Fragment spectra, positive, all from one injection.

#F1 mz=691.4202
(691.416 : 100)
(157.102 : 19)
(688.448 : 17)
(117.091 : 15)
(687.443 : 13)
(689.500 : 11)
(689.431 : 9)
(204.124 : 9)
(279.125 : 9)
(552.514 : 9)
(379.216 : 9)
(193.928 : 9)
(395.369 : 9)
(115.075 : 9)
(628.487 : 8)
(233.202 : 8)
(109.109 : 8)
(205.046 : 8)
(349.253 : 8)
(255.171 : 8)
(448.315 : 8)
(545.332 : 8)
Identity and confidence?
Tentative composition C40H60NaO8+. Another ion of the same compound would help confirm this. Retention 557 s.

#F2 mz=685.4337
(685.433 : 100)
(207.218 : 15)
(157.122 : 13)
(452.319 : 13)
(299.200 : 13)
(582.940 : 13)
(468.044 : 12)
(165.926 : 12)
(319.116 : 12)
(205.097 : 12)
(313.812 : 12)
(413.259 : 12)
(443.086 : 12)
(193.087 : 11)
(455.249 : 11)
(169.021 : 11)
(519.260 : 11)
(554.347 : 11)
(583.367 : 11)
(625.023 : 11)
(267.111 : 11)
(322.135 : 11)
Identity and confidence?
The ion is C42H63NaO4P+. Another ion of the same compound would help confirm this. Retention 502 s.

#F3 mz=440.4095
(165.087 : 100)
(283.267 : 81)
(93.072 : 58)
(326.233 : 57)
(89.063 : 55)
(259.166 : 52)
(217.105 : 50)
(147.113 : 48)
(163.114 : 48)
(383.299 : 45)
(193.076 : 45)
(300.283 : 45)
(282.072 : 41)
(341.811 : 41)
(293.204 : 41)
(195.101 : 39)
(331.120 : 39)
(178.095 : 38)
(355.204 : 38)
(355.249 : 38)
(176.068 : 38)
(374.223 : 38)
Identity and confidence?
Tentative composition C27H54NO3+. A better scan would help confirm this. Some main peaks are unassigned, so the spectrum may be mixed. Retention 469 s.

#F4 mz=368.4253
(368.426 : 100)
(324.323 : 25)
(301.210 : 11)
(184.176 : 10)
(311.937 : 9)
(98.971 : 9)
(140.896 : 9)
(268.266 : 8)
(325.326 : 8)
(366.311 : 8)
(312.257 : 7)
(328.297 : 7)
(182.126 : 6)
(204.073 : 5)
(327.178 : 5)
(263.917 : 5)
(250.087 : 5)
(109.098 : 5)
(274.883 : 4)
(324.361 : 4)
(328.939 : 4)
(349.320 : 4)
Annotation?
Tentative composition C25H54N+. A better scan would help confirm this. Retention 540 s.

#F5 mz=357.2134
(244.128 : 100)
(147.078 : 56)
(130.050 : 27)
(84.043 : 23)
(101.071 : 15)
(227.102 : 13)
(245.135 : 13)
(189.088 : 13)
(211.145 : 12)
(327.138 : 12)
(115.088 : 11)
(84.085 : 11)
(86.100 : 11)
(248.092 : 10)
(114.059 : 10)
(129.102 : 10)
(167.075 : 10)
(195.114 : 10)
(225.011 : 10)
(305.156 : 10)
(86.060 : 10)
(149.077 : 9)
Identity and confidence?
Low-mass fragments fit 130.050 C5H8NO3+, 101.071 C4H9N2O+, 86.060 C4H8NO+. Retention 149 s.

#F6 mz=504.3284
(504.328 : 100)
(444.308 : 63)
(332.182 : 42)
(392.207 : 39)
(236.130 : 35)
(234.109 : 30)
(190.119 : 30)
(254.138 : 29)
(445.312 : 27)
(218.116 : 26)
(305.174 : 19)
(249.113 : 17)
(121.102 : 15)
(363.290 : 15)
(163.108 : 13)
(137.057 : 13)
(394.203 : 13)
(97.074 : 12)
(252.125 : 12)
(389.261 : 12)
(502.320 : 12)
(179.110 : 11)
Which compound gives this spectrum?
Ranked ion formulas (unconfirmed): C24H46N3O8+ (78% of fragment height). Neutral losses: C2H4O2 to 444.308. Low-mass fragments fit 121.102 C9H13+. Retention 527 s.

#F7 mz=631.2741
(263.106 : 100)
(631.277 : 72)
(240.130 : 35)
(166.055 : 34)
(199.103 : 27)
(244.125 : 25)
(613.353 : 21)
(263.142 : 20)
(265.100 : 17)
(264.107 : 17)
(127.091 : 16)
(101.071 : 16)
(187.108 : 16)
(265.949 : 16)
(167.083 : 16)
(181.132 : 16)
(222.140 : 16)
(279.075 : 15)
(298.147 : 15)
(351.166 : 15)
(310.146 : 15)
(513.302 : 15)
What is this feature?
Tentative composition C26H43N6O10S+. A better scan would help confirm this. Estimated probability 0.69. Retention 153 s.
Structure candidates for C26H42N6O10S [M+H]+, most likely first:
14% CS(=O)CCC(NC(=O)C1CCCN1C(=O)C(CCC(=O)O)NC(=O)C(CCCCN)NC(=O)C1CCC(=O)N1)C(=O)O (in silico)
86% none of these

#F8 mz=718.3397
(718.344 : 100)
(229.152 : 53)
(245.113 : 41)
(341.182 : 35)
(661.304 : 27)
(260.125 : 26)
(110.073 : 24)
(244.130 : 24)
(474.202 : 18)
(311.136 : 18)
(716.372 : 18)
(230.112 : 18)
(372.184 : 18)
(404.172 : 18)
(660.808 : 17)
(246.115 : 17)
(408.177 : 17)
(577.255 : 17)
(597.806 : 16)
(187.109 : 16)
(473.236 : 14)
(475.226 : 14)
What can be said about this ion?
No annotation. Retention 208 s.

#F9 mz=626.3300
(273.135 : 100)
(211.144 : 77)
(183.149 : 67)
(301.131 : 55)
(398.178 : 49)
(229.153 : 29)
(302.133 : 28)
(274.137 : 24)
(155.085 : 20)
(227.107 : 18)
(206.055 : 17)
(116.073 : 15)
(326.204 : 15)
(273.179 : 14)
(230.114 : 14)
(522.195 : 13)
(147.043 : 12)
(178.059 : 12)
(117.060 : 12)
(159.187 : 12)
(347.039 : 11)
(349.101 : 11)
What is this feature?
Ion C31H44N7O7+, likely [M+H]+ of C31H43N7O7; structure open. A better scan would help confirm this. Estimated probability 0.79. Retention 294 s.

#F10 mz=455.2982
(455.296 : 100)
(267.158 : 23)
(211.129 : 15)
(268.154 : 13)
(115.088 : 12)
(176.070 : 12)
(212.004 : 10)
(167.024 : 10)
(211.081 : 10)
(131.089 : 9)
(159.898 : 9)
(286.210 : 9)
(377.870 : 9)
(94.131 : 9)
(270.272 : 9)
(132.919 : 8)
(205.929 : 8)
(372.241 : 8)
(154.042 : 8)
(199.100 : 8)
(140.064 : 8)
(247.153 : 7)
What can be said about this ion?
Tentative composition C23H44NaO7+. A better scan would help confirm this. Retention 449 s.

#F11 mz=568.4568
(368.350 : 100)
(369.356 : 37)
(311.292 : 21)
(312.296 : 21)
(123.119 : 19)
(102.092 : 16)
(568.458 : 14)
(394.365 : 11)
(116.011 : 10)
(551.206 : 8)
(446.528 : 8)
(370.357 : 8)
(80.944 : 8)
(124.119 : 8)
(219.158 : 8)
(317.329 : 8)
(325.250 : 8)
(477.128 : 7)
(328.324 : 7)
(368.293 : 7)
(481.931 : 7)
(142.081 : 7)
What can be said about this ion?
Ion C33H62NO6+, likely [M+H]+ of C33H61NO6; structure open. A better scan would help confirm this. Estimated probability 0.82. Retention 510 s.
Structure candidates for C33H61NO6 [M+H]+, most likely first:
18% CCCCCCCCCCCCCCCCCC(=O)OCCN1C(C)(C)CC(OC(=O)CCC(=O)O)CC1(C)C (in silico)
82% none of these

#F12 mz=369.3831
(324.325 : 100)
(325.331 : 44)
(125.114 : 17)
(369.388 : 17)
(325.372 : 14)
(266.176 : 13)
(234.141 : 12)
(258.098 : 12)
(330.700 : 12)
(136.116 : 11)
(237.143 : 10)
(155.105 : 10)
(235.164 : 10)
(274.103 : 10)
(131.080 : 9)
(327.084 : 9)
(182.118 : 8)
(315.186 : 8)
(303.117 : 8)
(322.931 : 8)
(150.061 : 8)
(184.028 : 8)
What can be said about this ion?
Ion C23H49N2O+, likely [M+H]+ of C23H48N2O; structure open. Estimated probability 0.86. Retention 470 s.
Structure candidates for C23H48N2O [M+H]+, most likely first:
46% Stearamidopropyl dimethylamine, CCCCCCCCCCCCCCCCCC(=O)NCCCN(C)C
8% N-[3-(dimethylamino)propyl]-16-methylheptadecanamide, CC(C)CCCCCCCCCCCCCCC(=O)NCCCN(C)C
4% N-[1-(dimethylamino)propan-2-yl]octadecanamide, CCCCCCCCCCCCCCCCCC(=O)NC(C)CN(C)C
42% none of these

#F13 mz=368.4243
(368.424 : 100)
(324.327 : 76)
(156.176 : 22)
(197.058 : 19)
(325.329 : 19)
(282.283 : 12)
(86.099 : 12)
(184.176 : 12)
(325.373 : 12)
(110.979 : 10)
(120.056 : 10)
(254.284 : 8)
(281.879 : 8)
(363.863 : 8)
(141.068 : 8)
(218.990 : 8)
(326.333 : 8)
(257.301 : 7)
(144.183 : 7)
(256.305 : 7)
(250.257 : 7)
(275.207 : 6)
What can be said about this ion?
Tentative composition C25H54N+. Some main peaks are unassigned, so the spectrum may be mixed. Retention 498 s.

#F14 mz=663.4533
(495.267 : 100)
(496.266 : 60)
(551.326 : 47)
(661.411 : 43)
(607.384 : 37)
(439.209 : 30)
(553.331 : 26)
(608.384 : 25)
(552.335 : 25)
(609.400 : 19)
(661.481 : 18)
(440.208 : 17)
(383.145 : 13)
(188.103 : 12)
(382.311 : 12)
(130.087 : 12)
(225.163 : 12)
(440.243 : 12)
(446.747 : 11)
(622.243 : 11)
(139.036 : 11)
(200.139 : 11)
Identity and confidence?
Ion C42H64O4P+, likely [M+H]+ of C42H63O4P; structure open. Retention 551 s.

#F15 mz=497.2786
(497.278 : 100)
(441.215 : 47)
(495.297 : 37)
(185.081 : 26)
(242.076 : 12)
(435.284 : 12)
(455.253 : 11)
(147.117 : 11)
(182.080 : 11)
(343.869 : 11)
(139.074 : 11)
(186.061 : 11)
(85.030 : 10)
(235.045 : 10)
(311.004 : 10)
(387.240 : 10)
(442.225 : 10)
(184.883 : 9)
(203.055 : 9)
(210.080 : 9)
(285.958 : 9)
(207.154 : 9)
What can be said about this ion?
Tentative composition C28H43NaO4P+. Another ion of the same compound would help confirm this. Retention 504 s.

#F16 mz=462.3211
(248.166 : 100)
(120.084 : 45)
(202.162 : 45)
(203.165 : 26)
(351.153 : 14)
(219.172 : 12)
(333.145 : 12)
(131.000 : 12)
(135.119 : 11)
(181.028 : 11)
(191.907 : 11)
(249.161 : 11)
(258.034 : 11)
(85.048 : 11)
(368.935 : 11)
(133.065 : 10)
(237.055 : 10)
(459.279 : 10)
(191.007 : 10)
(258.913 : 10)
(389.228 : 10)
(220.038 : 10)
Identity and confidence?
Tentative composition C27H44NO5+. Some main peaks are unassigned, so the spectrum may be mixed. Retention 342 s.

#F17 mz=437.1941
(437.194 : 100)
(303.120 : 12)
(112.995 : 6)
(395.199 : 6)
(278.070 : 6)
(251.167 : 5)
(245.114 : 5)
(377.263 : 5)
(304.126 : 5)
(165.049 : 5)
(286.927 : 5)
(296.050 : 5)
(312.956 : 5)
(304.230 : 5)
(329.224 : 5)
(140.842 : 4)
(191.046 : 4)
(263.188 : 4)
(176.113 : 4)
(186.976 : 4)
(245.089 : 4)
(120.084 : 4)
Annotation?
Tentative composition C24H30NaO6+. Another ion of the same compound would help confirm this. Retention 366 s.

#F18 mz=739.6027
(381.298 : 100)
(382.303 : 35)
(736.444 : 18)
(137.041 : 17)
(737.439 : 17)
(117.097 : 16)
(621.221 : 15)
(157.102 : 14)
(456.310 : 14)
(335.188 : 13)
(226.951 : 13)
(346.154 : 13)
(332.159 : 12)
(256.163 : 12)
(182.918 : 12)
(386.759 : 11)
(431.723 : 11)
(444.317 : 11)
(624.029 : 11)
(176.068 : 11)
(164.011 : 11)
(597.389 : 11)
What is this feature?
The ion is C42H84NaO8+. A better scan would help confirm this. Retention 552 s.

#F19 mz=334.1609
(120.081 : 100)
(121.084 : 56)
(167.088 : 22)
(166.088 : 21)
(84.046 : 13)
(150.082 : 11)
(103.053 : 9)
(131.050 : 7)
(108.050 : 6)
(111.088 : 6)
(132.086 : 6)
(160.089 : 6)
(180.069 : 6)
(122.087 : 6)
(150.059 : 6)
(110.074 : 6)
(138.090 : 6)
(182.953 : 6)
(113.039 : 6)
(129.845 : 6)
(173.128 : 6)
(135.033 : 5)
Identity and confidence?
Low-mass fragments fit 120.081 C8H10N+, 113.039 C9H5+. Commonly read as 120.081 (phenylalanine immonium), though other structures fit. Retention 61 s.

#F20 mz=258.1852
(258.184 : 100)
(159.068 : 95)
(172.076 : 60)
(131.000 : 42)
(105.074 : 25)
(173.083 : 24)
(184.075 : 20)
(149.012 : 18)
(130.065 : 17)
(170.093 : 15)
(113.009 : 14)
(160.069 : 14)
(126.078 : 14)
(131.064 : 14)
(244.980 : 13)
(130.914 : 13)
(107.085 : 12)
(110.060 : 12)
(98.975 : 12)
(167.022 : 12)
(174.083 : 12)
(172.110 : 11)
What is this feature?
Ion C17H24NO+, likely [M+H]+ of C17H23NO; structure open. Retention 351 s.

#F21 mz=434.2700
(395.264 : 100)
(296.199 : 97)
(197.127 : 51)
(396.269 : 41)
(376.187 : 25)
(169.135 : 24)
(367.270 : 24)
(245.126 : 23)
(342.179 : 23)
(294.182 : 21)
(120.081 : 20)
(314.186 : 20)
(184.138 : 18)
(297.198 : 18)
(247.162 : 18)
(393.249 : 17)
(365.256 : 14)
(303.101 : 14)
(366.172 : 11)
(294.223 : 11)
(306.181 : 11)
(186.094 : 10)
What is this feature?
Low-mass fragments fit 120.081 C8H10N+. Commonly read as 120.081 (phenylalanine immonium), though other structures fit. Retention 277 s.

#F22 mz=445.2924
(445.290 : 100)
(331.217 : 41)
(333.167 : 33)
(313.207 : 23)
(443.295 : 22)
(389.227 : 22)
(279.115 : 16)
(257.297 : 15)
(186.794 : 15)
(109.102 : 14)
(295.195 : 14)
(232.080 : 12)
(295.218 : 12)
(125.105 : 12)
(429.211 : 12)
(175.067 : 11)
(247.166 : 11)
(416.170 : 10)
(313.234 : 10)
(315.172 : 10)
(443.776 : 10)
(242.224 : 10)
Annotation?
Tentative composition C25H42NaO5+. Another ion of the same compound would help confirm this. Some main peaks are unassigned, so the spectrum may be mixed. Retention 540 s.

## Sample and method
Organism: Pseudomonas aeruginosa
MS platform: maXis
Preparation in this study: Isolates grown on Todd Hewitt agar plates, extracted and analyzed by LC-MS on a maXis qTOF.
Study design: Clinical bacterial isolates from cystic fibrosis patients were grown on Todd Hewitt agar and profiled by LC-MS. Runs include isolates of several species plus blanks and mixed controls.
Run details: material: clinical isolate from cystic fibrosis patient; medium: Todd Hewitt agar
Dataset: CF Strains Todd Hewitt Agar
